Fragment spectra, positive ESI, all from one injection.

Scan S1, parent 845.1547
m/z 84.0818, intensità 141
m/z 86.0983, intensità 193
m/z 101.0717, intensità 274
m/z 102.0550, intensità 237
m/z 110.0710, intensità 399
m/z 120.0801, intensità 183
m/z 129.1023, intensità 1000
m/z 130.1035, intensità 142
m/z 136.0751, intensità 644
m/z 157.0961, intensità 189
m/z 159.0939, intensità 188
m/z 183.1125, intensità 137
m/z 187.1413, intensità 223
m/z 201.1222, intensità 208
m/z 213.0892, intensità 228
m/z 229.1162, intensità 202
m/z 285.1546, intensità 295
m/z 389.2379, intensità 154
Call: Fragments with one fitting formula: 136.0751 C8H10NO+, 110.0710 C5H8N3+, 102.0550 C4H8NO2+. No confident formula. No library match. Retention time: 239 s.

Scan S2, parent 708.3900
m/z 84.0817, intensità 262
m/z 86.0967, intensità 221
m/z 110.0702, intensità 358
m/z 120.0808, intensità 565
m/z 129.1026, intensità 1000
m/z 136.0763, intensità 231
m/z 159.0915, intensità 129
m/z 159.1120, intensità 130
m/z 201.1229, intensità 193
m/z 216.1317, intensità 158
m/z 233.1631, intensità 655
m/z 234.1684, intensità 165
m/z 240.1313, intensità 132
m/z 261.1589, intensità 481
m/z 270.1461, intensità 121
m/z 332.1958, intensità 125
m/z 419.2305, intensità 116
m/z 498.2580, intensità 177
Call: Fragments with one fitting formula: 159.0915 C10H11N2+, 86.0967 C5H12N+. No confident formula. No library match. Retention time: 225 s.

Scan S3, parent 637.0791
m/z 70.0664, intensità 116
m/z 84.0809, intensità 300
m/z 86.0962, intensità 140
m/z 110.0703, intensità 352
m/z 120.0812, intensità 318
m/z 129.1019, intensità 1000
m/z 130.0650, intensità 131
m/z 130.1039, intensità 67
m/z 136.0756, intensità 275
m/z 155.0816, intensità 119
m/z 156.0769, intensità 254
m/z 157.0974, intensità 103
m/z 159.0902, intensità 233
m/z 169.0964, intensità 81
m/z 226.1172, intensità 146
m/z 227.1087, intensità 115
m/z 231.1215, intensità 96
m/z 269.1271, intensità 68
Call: Fragments with one fitting formula: 157.0974 C7H13N2O2+, 156.0769 C6H10N3O2+, 155.0816 C7H11N2O2+, 136.0756 C8H10NO+, 130.0650 C9H8N+, 86.0962 C5H12N+, 84.0809 C5H10N+. No confident formula. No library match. Retention time: 237 s.

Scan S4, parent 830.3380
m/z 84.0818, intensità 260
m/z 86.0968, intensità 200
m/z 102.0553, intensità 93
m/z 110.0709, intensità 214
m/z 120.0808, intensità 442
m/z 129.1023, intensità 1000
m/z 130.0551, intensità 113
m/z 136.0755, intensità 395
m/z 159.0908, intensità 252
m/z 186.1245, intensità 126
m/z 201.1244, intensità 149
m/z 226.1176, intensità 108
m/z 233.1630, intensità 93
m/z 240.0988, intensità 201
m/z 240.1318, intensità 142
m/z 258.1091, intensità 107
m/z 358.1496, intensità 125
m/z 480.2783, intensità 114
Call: Fragments with one fitting formula: 136.0755 C8H10NO+, 110.0709 C5H8N3+, 102.0553 C4H8NO2+, 86.0968 C5H12N+. No confident formula. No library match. Retention time: 235 s.

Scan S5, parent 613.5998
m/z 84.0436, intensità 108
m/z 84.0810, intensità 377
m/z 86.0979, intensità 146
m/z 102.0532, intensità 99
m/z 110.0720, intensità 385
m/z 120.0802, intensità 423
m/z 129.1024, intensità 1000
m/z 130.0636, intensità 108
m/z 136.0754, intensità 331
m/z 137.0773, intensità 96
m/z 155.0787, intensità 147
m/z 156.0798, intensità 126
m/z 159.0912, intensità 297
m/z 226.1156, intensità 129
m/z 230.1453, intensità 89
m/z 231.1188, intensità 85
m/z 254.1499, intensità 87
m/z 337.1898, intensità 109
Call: Fragments with one fitting formula: 159.0912 C10H11N2+, 136.0754 C8H10NO+, 84.0810 C5H10N+. Ranked ion formulas (unconfirmed): C41H77N2O+ (47% of fragment height). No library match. Retention time: 237 s.

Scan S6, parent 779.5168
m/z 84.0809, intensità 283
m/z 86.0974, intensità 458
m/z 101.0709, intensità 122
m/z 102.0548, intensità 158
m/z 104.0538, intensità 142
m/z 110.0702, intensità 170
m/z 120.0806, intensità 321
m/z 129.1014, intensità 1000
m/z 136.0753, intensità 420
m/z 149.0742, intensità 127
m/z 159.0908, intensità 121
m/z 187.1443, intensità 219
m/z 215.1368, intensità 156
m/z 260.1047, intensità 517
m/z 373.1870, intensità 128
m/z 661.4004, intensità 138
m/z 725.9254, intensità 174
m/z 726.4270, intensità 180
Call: Fragments with one fitting formula: 136.0753 C8H10NO+, 102.0548 C4H8NO2+, 101.0709 C4H9N2O+, 84.0809 C5H10N+. No confident formula. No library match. Retention time: 237 s.

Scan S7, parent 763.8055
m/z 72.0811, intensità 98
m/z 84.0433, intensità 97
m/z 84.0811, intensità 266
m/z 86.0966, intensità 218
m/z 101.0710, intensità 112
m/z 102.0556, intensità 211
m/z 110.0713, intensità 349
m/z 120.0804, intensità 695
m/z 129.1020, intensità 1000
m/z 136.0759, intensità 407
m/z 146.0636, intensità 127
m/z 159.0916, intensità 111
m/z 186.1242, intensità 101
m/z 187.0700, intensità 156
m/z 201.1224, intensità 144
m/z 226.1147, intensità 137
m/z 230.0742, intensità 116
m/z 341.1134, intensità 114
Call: Fragments with one fitting formula: 159.0916 C10H11N2+, 136.0759 C8H10NO+, 110.0713 C5H8N3+, 101.0710 C4H9N2O+, 86.0966 C5H12N+, 84.0811 C5H10N+, 72.0811 C4H10N+. No confident formula. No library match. Retention time: 239 s.

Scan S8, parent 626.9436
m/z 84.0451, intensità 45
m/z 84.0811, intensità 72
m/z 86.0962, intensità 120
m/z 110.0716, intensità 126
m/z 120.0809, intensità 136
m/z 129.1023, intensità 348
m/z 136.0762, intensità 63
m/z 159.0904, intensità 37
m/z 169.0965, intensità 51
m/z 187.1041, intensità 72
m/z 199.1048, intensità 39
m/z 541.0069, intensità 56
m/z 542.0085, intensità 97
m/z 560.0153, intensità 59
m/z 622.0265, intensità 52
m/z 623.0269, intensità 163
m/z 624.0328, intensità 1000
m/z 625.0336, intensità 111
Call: Fragments with one fitting formula: 169.0965 C8H13N2O2+, 110.0716 C5H8N3+, 86.0962 C5H12N+, 84.0811 C5H10N+. No confident formula. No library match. Retention time: 225 s.

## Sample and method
Species: Homo sapiens
Acquired on: impact
Study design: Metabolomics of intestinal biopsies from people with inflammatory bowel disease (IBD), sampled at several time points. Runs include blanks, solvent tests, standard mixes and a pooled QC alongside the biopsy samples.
Run details: material: intestinal biopsy; clinical group: inflammatory bowel disease
Repository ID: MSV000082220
